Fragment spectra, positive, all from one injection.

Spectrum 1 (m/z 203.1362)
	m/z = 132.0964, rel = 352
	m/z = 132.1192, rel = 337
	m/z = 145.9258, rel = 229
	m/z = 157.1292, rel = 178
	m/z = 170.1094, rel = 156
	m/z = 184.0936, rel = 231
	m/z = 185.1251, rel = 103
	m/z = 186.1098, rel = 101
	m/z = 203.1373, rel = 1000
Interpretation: Composition C9H19N2O3+; not identified further. A better scan would help confirm this. Retention time: 54 s.

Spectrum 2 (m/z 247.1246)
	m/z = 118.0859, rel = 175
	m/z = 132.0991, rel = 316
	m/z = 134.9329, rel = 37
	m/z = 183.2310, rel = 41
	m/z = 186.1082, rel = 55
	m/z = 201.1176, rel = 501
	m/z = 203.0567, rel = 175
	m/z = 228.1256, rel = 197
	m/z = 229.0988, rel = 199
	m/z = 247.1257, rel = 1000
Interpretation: Losses from the precursor: CH2O2 to 201.1176. By mass alone: 118.0859 C5H12NO2+. Retention time: 55 s.

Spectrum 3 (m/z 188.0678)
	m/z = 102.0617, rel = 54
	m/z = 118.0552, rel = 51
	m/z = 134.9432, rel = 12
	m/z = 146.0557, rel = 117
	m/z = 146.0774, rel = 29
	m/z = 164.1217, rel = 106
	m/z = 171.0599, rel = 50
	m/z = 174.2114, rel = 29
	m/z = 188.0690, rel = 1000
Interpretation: Ion formula probably C9H11NNaO2+. A better scan would help confirm this. Retention time: 59 s.

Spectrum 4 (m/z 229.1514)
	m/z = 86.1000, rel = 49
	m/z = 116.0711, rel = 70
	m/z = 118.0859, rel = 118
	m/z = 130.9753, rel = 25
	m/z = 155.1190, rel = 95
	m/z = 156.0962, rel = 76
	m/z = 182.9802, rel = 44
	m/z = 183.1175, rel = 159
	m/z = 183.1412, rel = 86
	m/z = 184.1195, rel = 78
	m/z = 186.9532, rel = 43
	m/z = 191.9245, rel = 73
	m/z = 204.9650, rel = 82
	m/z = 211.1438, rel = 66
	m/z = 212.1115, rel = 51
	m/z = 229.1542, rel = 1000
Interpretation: By mass alone: 118.0859 C5H12NO2+. Retention time: 66 s.

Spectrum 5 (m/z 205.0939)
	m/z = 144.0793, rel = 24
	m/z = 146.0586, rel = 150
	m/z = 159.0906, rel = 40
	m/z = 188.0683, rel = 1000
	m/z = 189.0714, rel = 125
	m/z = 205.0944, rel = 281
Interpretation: [M+H]+ of C11H12N2O2, probably Tryptophan, NC(Cc1c[nH]c2ccccc12)C(=O)O. Class: Indoles and derivatives. Retention time: 67 s.
Candidates for C11H12N2O2 [M+H]+, with the chance of each: 78% Tryptophan, NC(Cc1c[nH]c2ccccc12)C(=O)O; 22% none of these
Annotated peaks: 146.0586 C9H8NO+ loss of C2H5NO; 188.0683 C11H10NO2+ loss of NH3

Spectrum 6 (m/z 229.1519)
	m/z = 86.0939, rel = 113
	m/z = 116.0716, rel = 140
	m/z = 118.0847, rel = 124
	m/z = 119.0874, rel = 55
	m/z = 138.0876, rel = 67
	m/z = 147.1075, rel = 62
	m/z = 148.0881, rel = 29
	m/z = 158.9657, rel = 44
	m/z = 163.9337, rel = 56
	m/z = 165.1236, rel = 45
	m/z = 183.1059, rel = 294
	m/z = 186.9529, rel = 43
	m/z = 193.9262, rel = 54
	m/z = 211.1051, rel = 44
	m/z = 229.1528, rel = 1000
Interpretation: Composition C11H21N2O3+; not identified further. A better scan would help confirm this. Retention time: 67 s.

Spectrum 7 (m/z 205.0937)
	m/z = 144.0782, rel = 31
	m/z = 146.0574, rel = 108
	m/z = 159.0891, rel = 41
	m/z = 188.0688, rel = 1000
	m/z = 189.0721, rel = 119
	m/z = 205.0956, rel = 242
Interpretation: Ranked ion formulas (unconfirmed): C9H12F3N2+ 0.42; C9H14N2NaO2+ 0.20. Retention time: 68 s.

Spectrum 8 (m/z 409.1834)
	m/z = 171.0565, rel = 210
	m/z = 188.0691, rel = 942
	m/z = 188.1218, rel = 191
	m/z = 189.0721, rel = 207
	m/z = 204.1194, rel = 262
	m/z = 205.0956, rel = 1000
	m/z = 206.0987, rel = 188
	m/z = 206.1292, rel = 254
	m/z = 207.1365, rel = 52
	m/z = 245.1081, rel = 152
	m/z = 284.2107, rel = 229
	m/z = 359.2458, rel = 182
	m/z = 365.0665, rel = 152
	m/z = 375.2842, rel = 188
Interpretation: Ion formula probably C22H25N4O4+. A better scan would help confirm this. Retention time: 70 s.
Annotated peaks: 171.0565 C10H7N2O+; 188.0691 C11H10NO2+; 205.0956 C11H13N2O2+; 206.1292 C11H16N3O+; 207.1365 C13H19O2+; 245.1081 C17H13N2+ loss of C5H12N2O4

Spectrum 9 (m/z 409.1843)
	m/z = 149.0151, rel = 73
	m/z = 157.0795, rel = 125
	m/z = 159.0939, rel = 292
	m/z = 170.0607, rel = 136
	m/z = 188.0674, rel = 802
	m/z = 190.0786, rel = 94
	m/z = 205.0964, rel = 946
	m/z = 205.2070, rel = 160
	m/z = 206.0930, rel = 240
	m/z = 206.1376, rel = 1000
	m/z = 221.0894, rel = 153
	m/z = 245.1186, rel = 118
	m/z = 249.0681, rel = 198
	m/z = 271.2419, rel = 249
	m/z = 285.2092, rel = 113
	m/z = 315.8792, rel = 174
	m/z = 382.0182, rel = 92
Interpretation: Ion formula probably C22H25N4O4+. A better scan would help confirm this. Retention time: 71 s.
Annotated peaks: 170.0607 C11H8NO+; 188.0674 C6H10N3O4+; 205.0964 C11H13N2O2+; 206.0930 C10H12N3O2+; 221.0894 C11H13N2O3+ loss of C11H12N2O; 245.1186 C15H17O3+ loss of C7H8N4O

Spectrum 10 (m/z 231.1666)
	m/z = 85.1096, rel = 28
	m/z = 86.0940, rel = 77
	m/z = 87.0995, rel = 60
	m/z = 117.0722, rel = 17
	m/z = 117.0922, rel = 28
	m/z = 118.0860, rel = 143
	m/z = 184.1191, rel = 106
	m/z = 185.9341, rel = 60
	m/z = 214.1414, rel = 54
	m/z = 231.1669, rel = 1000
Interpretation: Losses from the precursor: NH3 to 214.1414, C6H10O4 to 85.1096. Retention time: 82 s.

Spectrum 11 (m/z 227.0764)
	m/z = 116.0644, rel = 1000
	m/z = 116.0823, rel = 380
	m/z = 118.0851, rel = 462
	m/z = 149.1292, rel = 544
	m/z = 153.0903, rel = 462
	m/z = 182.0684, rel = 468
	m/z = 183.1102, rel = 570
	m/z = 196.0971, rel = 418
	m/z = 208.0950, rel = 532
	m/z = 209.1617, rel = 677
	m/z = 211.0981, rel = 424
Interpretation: Composition C11H12N2NaO2+; not identified further. This ion alone may not settle the call. Some main peaks are unassigned, so the spectrum may be mixed. Retention time: 87 s.

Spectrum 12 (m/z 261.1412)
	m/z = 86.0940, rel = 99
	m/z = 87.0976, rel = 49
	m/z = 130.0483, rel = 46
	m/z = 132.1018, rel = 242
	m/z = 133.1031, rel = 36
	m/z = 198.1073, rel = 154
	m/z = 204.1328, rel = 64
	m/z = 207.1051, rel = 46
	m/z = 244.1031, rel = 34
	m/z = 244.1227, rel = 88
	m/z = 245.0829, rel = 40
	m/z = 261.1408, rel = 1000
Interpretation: Ion formula probably C11H21N2O5+. A better scan would help confirm this. Retention time: 88 s.

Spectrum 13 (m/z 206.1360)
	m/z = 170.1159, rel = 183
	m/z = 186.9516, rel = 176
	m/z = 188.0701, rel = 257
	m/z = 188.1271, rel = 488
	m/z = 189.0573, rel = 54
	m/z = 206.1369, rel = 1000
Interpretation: [M+H]+ of C9H19NO4; best candidate, uncertain: Dexpanthenol, CC(C)(CO)C(O)C(=O)NCCCO. A better scan would help confirm this. Retention time: 100 s.
Candidates for C9H19NO4 [M+H]+, with the chance of each: 56% Dexpanthenol, CC(C)(CO)C(O)C(=O)NCCCO; 44% none of these
Annotated peaks: 170.1159 C9H16NO2+ loss of 2 H2O; 188.1271 C9H18NO3+ loss of H2O; 206.1369 precursor

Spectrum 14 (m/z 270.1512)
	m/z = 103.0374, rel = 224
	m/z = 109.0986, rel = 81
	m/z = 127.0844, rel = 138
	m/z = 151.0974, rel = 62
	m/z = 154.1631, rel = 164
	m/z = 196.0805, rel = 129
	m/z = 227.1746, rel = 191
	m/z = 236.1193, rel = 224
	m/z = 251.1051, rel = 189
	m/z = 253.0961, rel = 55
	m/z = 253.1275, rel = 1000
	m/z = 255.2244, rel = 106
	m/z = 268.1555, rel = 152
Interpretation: Ranked ion formulas (unconfirmed): C14H24NO2S+ 0.15. Retention time: 106 s.

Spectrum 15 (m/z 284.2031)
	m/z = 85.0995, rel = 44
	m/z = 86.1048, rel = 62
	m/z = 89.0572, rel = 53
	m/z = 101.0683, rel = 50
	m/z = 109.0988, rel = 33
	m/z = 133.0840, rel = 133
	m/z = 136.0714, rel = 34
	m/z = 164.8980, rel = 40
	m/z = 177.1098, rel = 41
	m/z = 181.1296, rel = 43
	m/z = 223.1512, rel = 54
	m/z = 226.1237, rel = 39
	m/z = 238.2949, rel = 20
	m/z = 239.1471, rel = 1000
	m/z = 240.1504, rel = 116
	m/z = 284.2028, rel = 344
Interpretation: Likely formula C12H26O6 ([M+NH4]+, ion C12H30NO6+). Class: Organooxygen compounds. A better scan would help confirm this. Retention time: 107 s.
Candidates for C12H26O6 [M+NH4]+, with the chance of each: 44% 3,6,9,12,15-Pentaoxaheptadecan-1-ol, CCOCCOCCOCCOCCOCCO; 56% none of these
Annotated peaks: 85.0995 C6H13+ loss of C6H17NO6; 133.0840 C6H13O3+ loss of C6H17NO3; 223.1512 C10H23O5+ loss of C2H7NO; 239.1471 C10H23O6+ loss of C2H7N

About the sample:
Species: Homo sapiens
Acquired on: maXis
Preparation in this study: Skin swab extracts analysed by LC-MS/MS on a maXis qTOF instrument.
Material: skin swab extract
Data set: skin swabs
